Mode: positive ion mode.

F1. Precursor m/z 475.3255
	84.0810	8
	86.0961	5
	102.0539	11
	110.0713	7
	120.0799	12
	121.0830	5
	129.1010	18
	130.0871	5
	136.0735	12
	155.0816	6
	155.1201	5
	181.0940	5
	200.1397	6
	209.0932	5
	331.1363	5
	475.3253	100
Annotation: Tentatively O=C1CCCCC(=O)NCCCCCCNC(=O)CCCCC(=O)NCCCCCCN1 (C24H44N4O4, [M+Na]+). Class: Lactams. This ion alone may not settle the call. Elutes at 202 s.
Fragment ions: 475.3253 C24H44N4NaO4+ (precursor) | 181.0940 C7H14N2NaO2+ | 155.0816 C7H11N2O2+ | 136.0735 C6H11NNaO+ | 129.1010 C6H13N2O+ | 120.0799 C8H10N+ | 110.0713 C5H8N3+ | 102.0539 C4H8NO2+ | 86.0961 C5H12N+ | 84.0810 C5H10N+

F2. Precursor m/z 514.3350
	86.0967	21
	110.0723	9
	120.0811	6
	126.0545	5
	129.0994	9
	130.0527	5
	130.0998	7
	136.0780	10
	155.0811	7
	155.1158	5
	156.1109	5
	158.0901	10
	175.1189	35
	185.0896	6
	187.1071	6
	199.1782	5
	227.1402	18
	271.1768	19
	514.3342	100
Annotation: Best ion formula, uncertain: C23H44N7O6+. Elutes at 195 s.
Fragment ions: 514.3342 C23H44N7O6+ (precursor) | 227.1402 C14H17N3+• | 187.1071 C8H15N2O3+ | 185.0896 C6H11N5O2+• | 175.1189 C6H15N4O2+ | 155.0811 C7H11N2O2+ | 130.0527 C8H6N2+• | 126.0545 C6H8NO2+ | 120.0811 C8H10N+ | 86.0967 C5H12N+

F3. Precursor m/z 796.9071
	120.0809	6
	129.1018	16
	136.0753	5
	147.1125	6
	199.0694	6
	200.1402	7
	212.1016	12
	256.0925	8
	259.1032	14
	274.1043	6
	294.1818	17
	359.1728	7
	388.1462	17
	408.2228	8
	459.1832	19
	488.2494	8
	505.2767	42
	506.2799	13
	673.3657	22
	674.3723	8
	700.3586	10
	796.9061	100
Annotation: By mass alone: 147.1125 C6H15N2O2+, 136.0753 C8H10NO+, 129.1018 C6H13N2O+, 120.0809 C8H10N+. No confident formula. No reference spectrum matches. Elutes at 191 s.

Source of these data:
Species: Mus musculus
Instrument: impact
Method: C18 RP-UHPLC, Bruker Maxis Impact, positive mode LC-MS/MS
